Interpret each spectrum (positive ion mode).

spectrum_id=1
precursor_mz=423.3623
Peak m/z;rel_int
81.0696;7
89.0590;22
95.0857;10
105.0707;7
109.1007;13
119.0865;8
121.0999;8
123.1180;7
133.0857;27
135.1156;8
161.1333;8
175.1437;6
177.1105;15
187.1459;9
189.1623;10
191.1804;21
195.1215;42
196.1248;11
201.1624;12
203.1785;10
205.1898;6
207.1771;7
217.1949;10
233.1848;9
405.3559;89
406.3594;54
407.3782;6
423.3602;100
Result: Best ion formula, uncertain: C30H47O+. This scan alone may not settle the call. RT 11.9 min.

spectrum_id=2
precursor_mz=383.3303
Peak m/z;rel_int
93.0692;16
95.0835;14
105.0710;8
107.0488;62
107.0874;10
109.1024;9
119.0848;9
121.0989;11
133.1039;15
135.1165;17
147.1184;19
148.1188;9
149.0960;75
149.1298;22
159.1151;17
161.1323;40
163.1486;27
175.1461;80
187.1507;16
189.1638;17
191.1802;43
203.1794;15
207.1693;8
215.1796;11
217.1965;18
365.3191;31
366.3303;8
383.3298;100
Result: The ion is C27H43O+. This scan alone may not settle the call. RT 12.1 min.

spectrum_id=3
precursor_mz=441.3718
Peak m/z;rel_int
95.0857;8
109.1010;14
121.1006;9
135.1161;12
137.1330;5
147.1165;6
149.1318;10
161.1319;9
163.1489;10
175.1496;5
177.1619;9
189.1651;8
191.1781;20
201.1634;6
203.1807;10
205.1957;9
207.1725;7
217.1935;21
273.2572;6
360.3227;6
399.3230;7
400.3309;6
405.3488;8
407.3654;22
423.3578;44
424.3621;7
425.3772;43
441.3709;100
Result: Neutral losses: 2 H2O to 405.3488. Fragments with one fitting formula: 109.1010 C8H13+, 95.0857 C7H11+. RT 11.5 min.

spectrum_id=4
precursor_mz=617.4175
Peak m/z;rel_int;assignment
107.0849;15;C8H11+
119.0889;21;
121.1028;15;
123.1193;16;
125.0573;22;
133.1025;15;
135.1156;26;
137.0932;15;
143.0878;15;
145.1008;32;C11H13+
159.1202;15;
161.0959;17;C11H13O+
163.1135;26;
165.0910;23;C10H13O2+
165.1274;18;C11H17O+
181.1223;82;C11H17O2+
185.1316;18;C14H17+
201.1706;16;
203.1488;17;
209.1311;16;C16H17+
211.1465;21;C16H19+
221.1534;100;C14H21O2+
223.1422;22;
225.1444;15;
225.1645;18;
239.0925;22;
599.4037;24;
617.4183;89;C40H57O5+ (precursor)
Result: Best ion formula, uncertain: C40H57O5+. Confidence 0.63. RT 11.5 min.

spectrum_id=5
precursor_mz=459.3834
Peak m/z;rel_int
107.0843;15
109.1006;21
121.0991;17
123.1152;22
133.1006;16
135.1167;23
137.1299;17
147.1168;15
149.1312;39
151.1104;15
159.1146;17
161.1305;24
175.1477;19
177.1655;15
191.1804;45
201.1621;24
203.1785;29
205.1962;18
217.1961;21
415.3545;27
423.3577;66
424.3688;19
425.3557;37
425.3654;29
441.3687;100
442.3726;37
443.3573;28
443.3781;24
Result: Fragments with one fitting formula: 109.1006 C8H13+. RT 11.8 min.

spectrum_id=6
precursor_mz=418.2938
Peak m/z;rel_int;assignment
81.0695;21;C6H9+
91.0546;16;C7H7+
93.0696;26;C7H9+
95.0843;19;C7H11+
105.0691;26;C8H9+
107.0488;32;C7H7O+
107.0860;28;C8H11+
109.1014;23;C8H13+
119.0856;25;C9H11+
121.1007;24;
131.0843;30;C10H11+
133.0997;31;
145.1005;52;C11H13+
147.1175;13;
149.0952;56;C10H13O+
157.1009;16;C12H13+
159.1180;54;
161.1320;15;
167.1048;28;
173.1332;14;
191.1803;13;
201.1624;100;C15H21+
271.2026;21;
365.3181;25;
367.2675;20;
383.3316;82;
384.3335;20;
401.3394;20;
Result: Ion C25H40NO4+, likely [M+NH4]+ of C25H36O4; structure open. Confidence 0.71. RT 11.5 min.

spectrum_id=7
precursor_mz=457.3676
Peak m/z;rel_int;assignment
107.0856;8;C8H11+
109.0993;7;
121.1007;5;
135.1164;6;
137.1331;5;
147.1166;5;
149.1332;5;
173.1287;5;
175.1477;5;
201.1626;4;C15H21+
203.1430;5;C14H19O+
203.1818;5;
205.1252;6;
217.1939;8;C16H25+
221.1543;6;
243.2109;6;C18H27+
301.2186;6;
331.2614;8;C22H35O2+
403.3347;6;C30H43+ (3 H2O lost)
421.3455;15;C30H45O+ (2 H2O lost)
422.3469;5;
423.3597;7;
438.3465;5;
439.3568;53;C30H47O2+ (H2O lost)
440.3621;16;
441.3353;6;C29H45O3+ (CH4 lost)
441.3673;8;
457.3651;100;C30H49O3+ (precursor)
Result: The ion is C30H49O3+. This scan alone may not settle the call. Confidence 0.95. RT 11.5 min.

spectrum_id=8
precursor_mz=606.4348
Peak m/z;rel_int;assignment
95.0842;9;
97.1006;8;C7H13+
109.0996;15;
121.1013;9;
123.1169;8;
137.1324;33;C10H17+
143.1053;11;C8H15O2+
149.1333;16;
151.1483;8;C11H19+
161.1319;8;
175.1100;8;
175.1505;9;
177.1629;8;C13H21+
191.1790;16;C14H23+
203.1818;15;
205.1950;33;C15H25+
217.1969;12;
219.1744;13;C15H23O+
243.1731;9;C17H23O+
245.1903;9;C17H25O+
313.2880;10;C23H37+
405.3549;12;C23H49O5+
423.3616;100;C30H47O+
424.3606;13;
437.2491;12;
571.4057;10;
589.4064;66;C35H57O7+ (NH3 lost)
590.4088;17;
Result: Best ion formula, uncertain: C35H60NO7+. Confidence 0.65. RT 11.7 min.

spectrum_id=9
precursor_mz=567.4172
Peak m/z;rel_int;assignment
95.0847;20;C7H11+
107.0843;24;C8H11+
109.1005;27;C8H13+
119.0854;32;C9H11+
121.1000;52;
131.0846;22;C10H11+
133.1017;26;
135.1171;49;
145.0996;67;
147.1170;28;
157.0972;31;
159.1145;33;
171.1157;21;C13H15+
173.1308;29;
175.1468;59;
183.1145;17;
185.1293;23;
187.1497;28;
197.1305;21;
199.1480;33;C15H19+
201.1603;36;
217.1585;47;C15H21O+
219.1744;17;C15H23O+
295.2035;23;C21H27O+
349.2484;31;
361.2513;26;C26H33O+
475.3547;48;C33H47O2+ (C7H8 lost)
567.4153;100;C40H55O2+ (precursor)
Result: Ion C40H55O2+, likely [M+H]+ of C40H54O2; structure open. Likely class: Prenol lipids. Confidence 0.72. RT 11.9 min.

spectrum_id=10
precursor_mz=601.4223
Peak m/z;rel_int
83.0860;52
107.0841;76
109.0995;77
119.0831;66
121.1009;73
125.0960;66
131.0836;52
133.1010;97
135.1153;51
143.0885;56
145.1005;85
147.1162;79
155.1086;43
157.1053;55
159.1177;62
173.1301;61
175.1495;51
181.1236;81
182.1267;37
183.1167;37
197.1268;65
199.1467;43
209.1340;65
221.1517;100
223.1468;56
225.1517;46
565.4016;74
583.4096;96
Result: The ion is C40H57O4+. RT 11.9 min.

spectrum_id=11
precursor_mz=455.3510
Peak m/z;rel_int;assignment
81.0726;1;
95.0840;2;
109.1021;1;
119.0847;1;
121.1004;2;
123.1179;2;
133.1003;1;
135.1178;2;
137.1331;2;
149.1329;2;
177.1630;1;
191.1794;20;C14H23+
219.1739;3;C15H23O+
231.1382;1;
243.1733;2;C17H23O+
261.1811;2;
269.1874;1;
273.1871;2;
287.1982;1;C19H27O2+
299.1992;1;
395.2934;1;C27H39O2+ (C3H8O lost)
395.3008;2;
395.3196;1;
409.3372;1;
419.3304;4;C30H43O+ (2 H2O lost)
437.3397;32;C30H45O2+ (H2O lost)
438.3443;7;
455.3511;100;C30H47O3+ (precursor)
Result: Ion C30H47O3+, likely [M+H]+ of C30H46O3; structure open. Confidence 0.76. RT 12.0 min.

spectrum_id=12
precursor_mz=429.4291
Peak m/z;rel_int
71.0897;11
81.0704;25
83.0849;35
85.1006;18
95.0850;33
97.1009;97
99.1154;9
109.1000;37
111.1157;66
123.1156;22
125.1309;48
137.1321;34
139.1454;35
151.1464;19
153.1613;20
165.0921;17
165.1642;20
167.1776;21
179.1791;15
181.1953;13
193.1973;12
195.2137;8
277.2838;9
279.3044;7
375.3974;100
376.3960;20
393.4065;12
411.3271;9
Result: Neutral losses: 2 H2O to 393.4065, 3 H2O to 375.3974. Formula candidates: C27H57O3+, score 0.57. Top candidate: [M+H]+ of C27H56O3. If C27H57O3+: fragment formulas: 393.4065 C27H53O+, 375.3974 C27H51+, 181.1953 C13H25+, 179.1791 C13H23+, 165.1642 C12H21+, 137.1321 C10H17+, 111.1157 C8H15+, 109.1000 C8H13+, 97.1009 C7H13+, 95.0850 C7H11+, 85.1006 C6H13+, 83.0849 C6H11+, 81.0704 C6H9+. RT 11.6 min.

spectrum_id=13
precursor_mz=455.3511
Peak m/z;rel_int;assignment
95.0852;2;C7H11+
109.1009;2;C8H13+
119.0833;1;
121.1014;1;
123.1151;1;
137.1329;2;C10H17+
149.1291;1;
159.1203;1;
163.1483;2;C12H19+
175.1488;1;
177.1626;2;C13H21+
189.1235;1;
189.1617;2;
191.1791;2;C14H23+
201.1288;1;
203.1772;1;
217.1198;1;
219.1389;2;
227.1803;1;
233.1541;1;
329.2098;1;C21H29O3+
409.3459;1;C29H45O+ (CH2O2 lost)
419.3257;2;
437.3400;16;C30H45O2+ (H2O lost)
438.3450;5;
439.3135;1;
439.3565;4;
455.3510;100;C30H47O3+ (precursor)
Result: Ion C30H47O3+, likely [M+H]+ of C30H46O3; structure open. Confidence 0.77. RT 11.6 min.

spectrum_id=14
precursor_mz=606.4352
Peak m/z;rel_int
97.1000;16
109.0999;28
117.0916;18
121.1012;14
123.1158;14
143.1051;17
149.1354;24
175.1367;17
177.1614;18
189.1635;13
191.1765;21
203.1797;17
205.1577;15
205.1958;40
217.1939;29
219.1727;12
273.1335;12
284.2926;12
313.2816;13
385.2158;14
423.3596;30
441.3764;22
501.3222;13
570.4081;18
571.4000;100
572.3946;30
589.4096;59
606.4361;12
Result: Neutral losses: NH3 to 589.4096. RT 12.0 min.

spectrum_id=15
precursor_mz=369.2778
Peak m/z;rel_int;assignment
81.0711;24;
93.0691;9;C7H9+
95.0860;11;C7H11+
105.0666;20;
107.0502;6;
107.0851;34;C8H11+
109.1028;14;
111.1162;5;C8H15+
117.0663;11;
119.0857;14;C9H11+
121.1002;15;
131.0838;18;
133.1021;33;
135.1133;8;
145.1015;46;C11H13+
146.1089;10;
147.1178;15;
148.1282;7;
151.1108;66;C10H15O+
159.1157;37;C12H15+
173.1312;21;
201.1662;100;
202.1672;7;
205.1628;10;
206.1617;7;
229.1827;6;
351.3138;9;
369.2747;27;C25H37O2+ (precursor)
Result: Best ion formula, uncertain: C25H37O2+. This spectrum alone may not be enough to confirm it. Confidence 0.62. RT 12.0 min.

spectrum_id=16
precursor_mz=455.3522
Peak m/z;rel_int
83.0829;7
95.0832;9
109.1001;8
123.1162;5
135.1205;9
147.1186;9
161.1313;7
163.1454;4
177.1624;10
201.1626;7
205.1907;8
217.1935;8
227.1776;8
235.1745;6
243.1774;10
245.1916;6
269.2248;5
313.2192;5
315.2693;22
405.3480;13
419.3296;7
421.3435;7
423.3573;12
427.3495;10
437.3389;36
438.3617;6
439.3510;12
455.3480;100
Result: The ion is C30H47O3+. RT 11.9 min.

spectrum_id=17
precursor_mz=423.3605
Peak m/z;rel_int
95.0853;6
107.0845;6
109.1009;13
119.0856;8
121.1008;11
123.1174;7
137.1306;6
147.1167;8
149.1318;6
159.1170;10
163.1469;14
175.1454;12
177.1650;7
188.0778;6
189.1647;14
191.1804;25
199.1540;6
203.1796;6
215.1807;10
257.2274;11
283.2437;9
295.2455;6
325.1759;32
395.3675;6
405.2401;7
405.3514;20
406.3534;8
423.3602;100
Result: Best ion formula, uncertain: C30H47O+. RT 11.6 min.

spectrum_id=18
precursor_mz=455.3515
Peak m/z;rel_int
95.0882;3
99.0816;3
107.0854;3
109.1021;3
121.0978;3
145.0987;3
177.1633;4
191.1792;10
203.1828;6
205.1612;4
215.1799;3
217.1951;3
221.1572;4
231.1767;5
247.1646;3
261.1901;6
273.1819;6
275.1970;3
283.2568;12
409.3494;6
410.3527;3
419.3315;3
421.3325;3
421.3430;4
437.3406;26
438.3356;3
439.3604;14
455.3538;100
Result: Neutral losses: H2O to 437.3406. Fragments with one fitting formula: 107.0854 C8H11+. RT 11.4 min.

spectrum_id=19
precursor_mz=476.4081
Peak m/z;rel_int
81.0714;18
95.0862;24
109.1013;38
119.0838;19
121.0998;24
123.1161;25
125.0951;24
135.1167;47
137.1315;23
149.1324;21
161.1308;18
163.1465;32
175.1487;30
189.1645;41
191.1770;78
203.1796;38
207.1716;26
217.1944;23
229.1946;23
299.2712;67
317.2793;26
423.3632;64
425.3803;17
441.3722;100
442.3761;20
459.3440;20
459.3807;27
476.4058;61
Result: Ion C30H54NO3+, likely [M+NH4]+ of C30H50O3; structure open. RT 11.7 min.

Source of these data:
Source given for the study: eudicotyledons
Mass spectrometer: Maxis II q-TOF
Preparation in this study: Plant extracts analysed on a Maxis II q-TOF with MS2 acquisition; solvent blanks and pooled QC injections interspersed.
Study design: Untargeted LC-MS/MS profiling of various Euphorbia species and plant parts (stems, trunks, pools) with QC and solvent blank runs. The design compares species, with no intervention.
Title: Various plant parts
Tags: Euphorbia, LC-MS
